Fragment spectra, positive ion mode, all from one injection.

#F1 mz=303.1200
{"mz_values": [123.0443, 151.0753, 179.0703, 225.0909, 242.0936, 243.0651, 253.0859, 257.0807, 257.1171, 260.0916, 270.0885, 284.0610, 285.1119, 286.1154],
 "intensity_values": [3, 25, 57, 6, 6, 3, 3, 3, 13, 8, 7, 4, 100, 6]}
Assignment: Candidate ion formulas, none certain: C15H20NaO5+ (score 0.28, explains 66%). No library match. tR 31.1 min.

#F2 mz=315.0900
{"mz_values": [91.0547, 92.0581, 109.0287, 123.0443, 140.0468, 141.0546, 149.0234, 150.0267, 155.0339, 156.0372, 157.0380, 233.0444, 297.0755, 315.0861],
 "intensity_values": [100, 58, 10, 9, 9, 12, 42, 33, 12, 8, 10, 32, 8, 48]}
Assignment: Fragments with one fitting formula: 109.0287 C6H5O2+, 91.0547 C7H7+. No confident formula. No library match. tR 31.2 min.

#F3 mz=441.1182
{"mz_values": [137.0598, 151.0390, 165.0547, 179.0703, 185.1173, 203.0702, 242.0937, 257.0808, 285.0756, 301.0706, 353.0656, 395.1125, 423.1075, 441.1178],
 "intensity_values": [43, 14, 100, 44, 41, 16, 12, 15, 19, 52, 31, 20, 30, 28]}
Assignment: Ion C23H21O9+, likely [M+H]+ of C23H20O9; structure open. Estimated probability 0.82. tR 31.3 min.
Peak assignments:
  137.0598 C8H9O2+
  151.0390 C8H7O3+
  165.0547 C9H9O3+
  179.0703 C10H11O3+
  203.0702 C12H11O3+
  242.0937 C15H14O3+•
  257.0808 C15H13O4+
  285.0756 C16H13O5+
  301.0706 C16H13O6+
  353.0656 C19H13O7+ (C4H8O2 lost)
  395.1125 C22H19O7+ (CH2O2 lost)
  423.1075 C23H19O8+ (H2O lost)
  441.1178 precursor

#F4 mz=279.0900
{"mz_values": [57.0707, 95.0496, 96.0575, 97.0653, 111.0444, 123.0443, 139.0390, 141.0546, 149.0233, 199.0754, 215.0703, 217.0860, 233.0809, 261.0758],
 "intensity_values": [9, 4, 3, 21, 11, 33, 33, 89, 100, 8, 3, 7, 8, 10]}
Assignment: Fragments with one fitting formula: 111.0444 C6H7O2+, 97.0653 C6H9O+, 57.0707 C4H9+. No confident formula. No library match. tR 31.3 min.

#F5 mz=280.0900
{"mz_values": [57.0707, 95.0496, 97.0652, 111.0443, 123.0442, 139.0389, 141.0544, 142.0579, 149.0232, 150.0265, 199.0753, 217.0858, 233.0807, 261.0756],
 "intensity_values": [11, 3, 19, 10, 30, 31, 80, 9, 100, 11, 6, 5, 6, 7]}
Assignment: Ion C14H15O6+, likely [M+H]+ of C14H14O6; structure open. What was isolated is the M+1 isotope of that ion. Estimated probability 0.80. tR 31.4 min.

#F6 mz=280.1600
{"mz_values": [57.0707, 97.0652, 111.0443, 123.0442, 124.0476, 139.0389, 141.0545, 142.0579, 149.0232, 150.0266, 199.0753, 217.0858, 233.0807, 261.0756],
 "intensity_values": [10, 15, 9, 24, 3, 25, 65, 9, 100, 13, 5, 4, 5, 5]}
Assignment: Fragments with one fitting formula: 57.0707 C4H9+. No confident formula. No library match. tR 31.4 min.

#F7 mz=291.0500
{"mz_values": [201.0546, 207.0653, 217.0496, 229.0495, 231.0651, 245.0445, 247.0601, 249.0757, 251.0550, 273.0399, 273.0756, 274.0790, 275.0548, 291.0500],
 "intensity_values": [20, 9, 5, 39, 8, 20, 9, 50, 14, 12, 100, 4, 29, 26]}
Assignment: Ion C14H11O7+, likely [M+H]+ of C14H10O7; structure open. tR 31.7 min.

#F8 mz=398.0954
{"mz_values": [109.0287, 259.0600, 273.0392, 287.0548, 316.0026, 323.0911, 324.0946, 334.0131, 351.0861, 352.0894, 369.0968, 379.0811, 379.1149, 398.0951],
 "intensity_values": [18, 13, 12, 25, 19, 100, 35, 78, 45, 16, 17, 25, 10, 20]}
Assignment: Ion C21H17O8+, likely [M+H]+ of C21H16O8; structure open. What was isolated is the M+1 isotope of that ion. Estimated probability 0.89. tR 31.9 min.

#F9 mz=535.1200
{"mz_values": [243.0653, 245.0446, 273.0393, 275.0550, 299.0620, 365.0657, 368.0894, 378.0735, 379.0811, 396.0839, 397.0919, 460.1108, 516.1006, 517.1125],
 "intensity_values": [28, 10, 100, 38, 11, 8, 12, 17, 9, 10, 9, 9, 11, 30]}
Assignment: Neutral losses: H2O to 517.1125. Candidate ion formulas, none certain: C23H23N2O13+ (score 0.81, explains 100%). Top candidate: [M+H]+ of C23H22N2O13. Under C23H23N2O13+: peaks explained: 517.1125 C23H21N2O12+, 397.0919 C21H17O8+, 379.0811 C21H15O7+, 365.0657 C20H13O7+, 299.0620 C9H15O11+, 275.0550 C14H11O6+, 273.0393 C14H9O6+, 245.0446 C13H9O5+, 243.0653 C14H11O4+. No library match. tR 32.0 min.

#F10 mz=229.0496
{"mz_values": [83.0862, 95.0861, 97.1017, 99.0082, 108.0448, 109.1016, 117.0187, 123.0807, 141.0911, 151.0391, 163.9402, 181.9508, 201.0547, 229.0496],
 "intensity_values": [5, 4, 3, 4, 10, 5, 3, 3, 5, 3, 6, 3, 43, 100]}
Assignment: Ion formula probably C13H9O4+. Estimated probability 0.78. tR 32.3 min.
Peak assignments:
  99.0082 C4H3O3+
  201.0547 C12H9O3+ (CO lost)
  229.0496 precursor

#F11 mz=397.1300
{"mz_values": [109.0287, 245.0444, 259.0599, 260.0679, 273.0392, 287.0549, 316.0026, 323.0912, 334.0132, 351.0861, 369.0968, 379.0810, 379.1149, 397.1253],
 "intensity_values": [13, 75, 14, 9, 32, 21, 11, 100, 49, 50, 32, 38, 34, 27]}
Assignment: Fragments with one fitting formula: 109.0287 C6H5O2+. Candidate ion formulas, none certain: C22H21O7+ (score 0.24, explains 71%). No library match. tR 32.4 min.

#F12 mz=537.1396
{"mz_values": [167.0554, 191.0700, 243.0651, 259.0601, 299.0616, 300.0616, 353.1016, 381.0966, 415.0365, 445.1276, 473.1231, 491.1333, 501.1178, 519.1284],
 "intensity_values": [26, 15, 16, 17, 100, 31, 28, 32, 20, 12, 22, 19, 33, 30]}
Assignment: Ion C28H25O11+, likely [M+H]+ of C28H24O11; structure open. Estimated probability 0.76. tR 32.4 min.
Peak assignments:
  167.0554 C5H11O6+
  191.0700 C11H11O3+
  243.0651 C14H11O4+
  259.0601 C14H11O5+
  299.0616 C9H15O11+
  353.1016 C20H17O6+
  381.0966 C21H17O7+
  445.1276 C26H21O7+ (C2H4O4 lost)
  473.1231 C27H21O8+ (CH2O2 + H2O lost)
  491.1333 C27H23O9+ (CH2O2 lost)
  501.1178 C28H21O9+ (2 H2O lost)
  519.1284 C28H23O10+ (H2O lost)

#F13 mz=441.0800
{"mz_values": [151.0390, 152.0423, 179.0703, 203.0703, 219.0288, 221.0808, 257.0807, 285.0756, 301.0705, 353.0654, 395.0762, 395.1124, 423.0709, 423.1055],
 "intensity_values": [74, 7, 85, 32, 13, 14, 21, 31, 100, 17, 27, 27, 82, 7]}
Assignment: Ion C22H17O10+, likely [M+H]+ of C22H16O10; structure open. Estimated probability 0.83. tR 32.6 min.
Peak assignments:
  151.0390 C8H7O3+
  179.0703 C10H11O3+
  203.0703 C12H11O3+
  219.0288 C11H7O5+
  257.0807 C15H13O4+
  285.0756 C16H13O5+
  301.0705 C16H13O6+
  353.0654 C19H13O7+ (C3H4O3 lost)
  395.0762 C21H15O8+ (CH2O2 lost)
  423.0709 C22H15O9+ (H2O lost)

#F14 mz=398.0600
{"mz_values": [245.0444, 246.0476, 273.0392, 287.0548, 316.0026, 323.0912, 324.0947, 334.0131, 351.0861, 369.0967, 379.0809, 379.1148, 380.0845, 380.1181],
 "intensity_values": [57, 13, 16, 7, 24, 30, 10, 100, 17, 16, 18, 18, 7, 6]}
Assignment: Candidate ion formulas, none certain: C16H14F2N3O5S+ (score 0.15, explains 65%). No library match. tR 32.6 min.

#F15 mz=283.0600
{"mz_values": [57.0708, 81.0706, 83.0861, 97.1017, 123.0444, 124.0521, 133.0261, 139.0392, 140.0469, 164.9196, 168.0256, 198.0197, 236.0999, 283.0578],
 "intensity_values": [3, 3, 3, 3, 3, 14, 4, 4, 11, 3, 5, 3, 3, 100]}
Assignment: Fragments with one fitting formula: 123.0444 C7H7O2+, 97.1017 C7H13+, 83.0861 C6H11+, 81.0706 C6H9+, 57.0708 C4H9+. No confident formula. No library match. tR 32.7 min.

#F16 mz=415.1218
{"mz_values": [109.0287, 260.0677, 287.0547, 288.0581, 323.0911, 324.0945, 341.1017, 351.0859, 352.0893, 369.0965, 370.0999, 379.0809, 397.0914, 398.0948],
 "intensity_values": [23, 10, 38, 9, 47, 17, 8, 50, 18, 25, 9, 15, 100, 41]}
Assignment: Candidate ion formulas, none certain: C20H20FN4O3S+ (score 0.85, explains 86%). Top candidate: [M+H]+ of C20H19FN4O3S. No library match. tR 33.1 min.

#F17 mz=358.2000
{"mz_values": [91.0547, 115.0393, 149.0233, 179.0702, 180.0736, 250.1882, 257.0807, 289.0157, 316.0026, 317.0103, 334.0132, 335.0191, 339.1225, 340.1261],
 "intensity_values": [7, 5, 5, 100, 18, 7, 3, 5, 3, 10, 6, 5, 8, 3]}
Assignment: Fragments with one fitting formula: 115.0393 C5H7O3+, 91.0547 C7H7+. Candidate ion formulas, none certain: C21H28NO4+ (score 0.12, explains 46%). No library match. tR 33.1 min.

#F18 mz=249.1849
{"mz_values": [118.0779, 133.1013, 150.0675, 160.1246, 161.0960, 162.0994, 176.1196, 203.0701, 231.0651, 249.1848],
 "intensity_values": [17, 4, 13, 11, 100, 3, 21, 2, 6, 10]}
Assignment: Ion C16H25O2+, likely [M+H]+ of C16H24O2; structure open. Estimated probability 0.76. tR 33.1 min.
Peak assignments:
  118.0779 C9H10+•
  150.0675 C9H10O2+•
  160.1246 C12H16+•
  161.0960 C11H13O+ (C5H12O lost)
  176.1196 C12H16O+•
  249.1848 precursor

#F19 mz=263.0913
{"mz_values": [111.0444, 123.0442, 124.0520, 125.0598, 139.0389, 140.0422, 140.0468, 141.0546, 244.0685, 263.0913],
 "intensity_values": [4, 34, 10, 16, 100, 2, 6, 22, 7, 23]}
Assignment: Tentatively violaceol-II, Cc1cc(O)c(Oc2cc(C)cc(O)c2O)c(O)c1 or a related isomer (C14H14O5, [M+H]+). Likely class: Benzene and substituted derivatives. Estimated probability 0.70. tR 33.2 min.
Possible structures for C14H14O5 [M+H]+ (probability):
  violaceol i, Cc1cc(O)c(O)c(Oc2cc(C)cc(O)c2O)c1 0.22
  violaceol-II, Cc1cc(O)c(Oc2cc(C)cc(O)c2O)c(O)c1 0.17
  3-(2,3-dihydroxy-6-methylphenoxy)-4-methylbenzene-1,2-diol, Cc1ccc(O)c(O)c1Oc1c(C)ccc(O)c1O 0.05
  3-(2,3-dihydroxy-4-methylphenoxy)-6-methylbenzene-1,2-diol, Cc1ccc(Oc2ccc(C)c(O)c2O)c(O)c1O 0.03
  none of these 0.53
Peak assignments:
  123.0442 C7H7O2+
  125.0598 C7H9O2+
  139.0389 C7H7O3+
  141.0546 C7H9O3+
  263.0913 precursor

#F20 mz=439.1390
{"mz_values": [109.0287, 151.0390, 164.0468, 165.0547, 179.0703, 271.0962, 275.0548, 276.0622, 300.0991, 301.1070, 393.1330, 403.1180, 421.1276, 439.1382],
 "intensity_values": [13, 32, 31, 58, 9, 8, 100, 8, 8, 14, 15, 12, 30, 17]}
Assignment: Ion C24H23O8+, likely [M+H]+ of C24H22O8; structure open. Estimated probability 0.82. tR 33.2 min.
Peak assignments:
  109.0287 C6H5O2+
  151.0390 C8H7O3+
  164.0468 C9H8O3+•
  165.0547 C9H9O3+
  179.0703 C10H11O3+
  271.0962 C16H15O4+
  275.0548 C14H11O6+
  301.1070 C17H17O5+
  393.1330 C23H21O6+ (CH2O2 lost)
  403.1180 C24H19O6+ (2 H2O lost)
  421.1276 C24H21O7+ (H2O lost)
  439.1382 precursor

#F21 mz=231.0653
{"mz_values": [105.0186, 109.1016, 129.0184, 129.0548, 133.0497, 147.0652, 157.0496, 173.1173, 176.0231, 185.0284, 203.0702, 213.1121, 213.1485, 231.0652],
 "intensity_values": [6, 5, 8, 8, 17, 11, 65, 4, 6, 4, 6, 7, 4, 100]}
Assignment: Candidate ion formulas, none certain: C13H11O4+ (score 0.83, explains 51%). Top candidate: [M+H]+ of C13H10O4. Under C13H11O4+: main product ions: 203.0702 C12H11O3+, 129.0184 C5H5O4+, 105.0186 C3H5O4+. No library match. tR 33.3 min.

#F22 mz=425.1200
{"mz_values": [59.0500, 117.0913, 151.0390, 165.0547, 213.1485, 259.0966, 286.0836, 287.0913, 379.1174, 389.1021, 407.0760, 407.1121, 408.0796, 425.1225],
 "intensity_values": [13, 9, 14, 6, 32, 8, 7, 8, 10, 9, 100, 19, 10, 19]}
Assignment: Ion formula probably C21H22NaO8+. Another ion of the same compound would help confirm this. tR 33.5 min.

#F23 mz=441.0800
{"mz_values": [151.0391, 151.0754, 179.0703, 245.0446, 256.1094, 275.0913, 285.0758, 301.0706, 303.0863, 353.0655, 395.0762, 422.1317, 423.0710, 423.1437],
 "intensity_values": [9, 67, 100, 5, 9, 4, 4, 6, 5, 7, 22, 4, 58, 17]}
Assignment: Neutral losses: H2O to 423.0710, CH2O2 to 395.0762. Candidate ion formulas, none certain: C22H17O10+ (score 0.62, explains 85%); C20H18NaO10+ (score 0.26, explains 85%). Under C22H17O10+: fragment formulas: 423.0710 C22H15O9+, 395.0762 C21H15O8+, 353.0655 C19H13O7+, 301.0706 C16H13O6+, 285.0758 C16H13O5+, 245.0446 C13H9O5+, 179.0703 C10H11O3+, 151.0391 C8H7O3+. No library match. tR 33.7 min.

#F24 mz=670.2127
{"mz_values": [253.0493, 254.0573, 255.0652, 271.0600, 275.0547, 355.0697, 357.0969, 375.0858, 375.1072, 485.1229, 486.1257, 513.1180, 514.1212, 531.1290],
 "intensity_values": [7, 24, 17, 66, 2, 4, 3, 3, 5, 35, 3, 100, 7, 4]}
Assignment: Ion formula probably C33H36NO14+. Some main peaks are unassigned, so the spectrum may be mixed. tR 33.7 min.

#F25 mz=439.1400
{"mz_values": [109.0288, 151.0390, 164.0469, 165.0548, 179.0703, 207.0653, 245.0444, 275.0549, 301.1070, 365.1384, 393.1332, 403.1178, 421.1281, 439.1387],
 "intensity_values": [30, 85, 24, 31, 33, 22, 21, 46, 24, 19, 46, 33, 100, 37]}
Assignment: Ion C24H23O8+, likely [M+H]+ of C24H22O8; structure open. Estimated probability 0.77. tR 34.3 min.
Peak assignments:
  109.0288 C6H5O2+
  151.0390 C8H7O3+
  164.0469 C9H8O3+•
  165.0548 C9H9O3+
  179.0703 C10H11O3+
  207.0653 C11H11O4+
  245.0444 C13H9O5+
  275.0549 C14H11O6+
  301.1070 C17H17O5+
  365.1384 C22H21O5+ (C2H2O3 lost)
  393.1332 C23H21O6+ (CH2O2 lost)
  403.1178 C24H19O6+ (2 H2O lost)
  421.1281 C24H21O7+ (H2O lost)
  439.1387 precursor

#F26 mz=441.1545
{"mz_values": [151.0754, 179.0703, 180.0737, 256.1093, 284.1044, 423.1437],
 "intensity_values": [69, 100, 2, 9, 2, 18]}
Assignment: Neutral losses: H2O to 423.1437. Candidate ion formulas, none certain: C24H25O8+ (score 0.88, explains 91%). Under C24H25O8+: main product ions: 423.1437 C24H23O7+, 179.0703 C10H11O3+, 151.0754 C9H11O2+. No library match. tR 34.6 min.

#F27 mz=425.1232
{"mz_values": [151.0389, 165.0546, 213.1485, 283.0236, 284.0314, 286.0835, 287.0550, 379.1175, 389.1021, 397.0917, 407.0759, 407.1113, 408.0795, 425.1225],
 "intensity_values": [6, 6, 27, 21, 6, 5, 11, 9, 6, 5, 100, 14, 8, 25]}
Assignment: Ion formula probably C23H21O8+. A better scan would help confirm this. tR 34.7 min.

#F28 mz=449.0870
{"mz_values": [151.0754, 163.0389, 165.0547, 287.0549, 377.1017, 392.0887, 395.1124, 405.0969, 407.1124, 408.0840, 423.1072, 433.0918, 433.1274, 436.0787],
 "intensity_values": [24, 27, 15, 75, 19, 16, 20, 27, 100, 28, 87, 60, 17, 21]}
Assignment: Neutral losses: CO2 to 405.0969. No confident formula. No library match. tR 34.7 min.

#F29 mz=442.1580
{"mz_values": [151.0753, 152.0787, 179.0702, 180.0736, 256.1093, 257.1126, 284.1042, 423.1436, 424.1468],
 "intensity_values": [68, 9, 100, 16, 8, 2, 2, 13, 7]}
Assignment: No confident formula. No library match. tR 34.8 min.

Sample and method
Organism: Aspergillus nidulans
Mass spectrometer: Q Exactive
Preparation in this study: Organic solvent extracts of fungal cultures analysed by LC-MS/MS on a Q Exactive.
Study design: Aspergillus nidulans wild type is compared with a strain in which the histone deacetylase RpdA is knocked down, to see how HDAC loss changes the secondary metabolome. Three biological replicates of each strain were extracted with organic solvent.
Extract: organic solvent extract
Genotype: rpdA knockdown
Strain: FGSC A4
Title: Effect of HDAC inhibition on metabolome of Aspergillus nidulans and discovery of many aspercryptins
MassIVE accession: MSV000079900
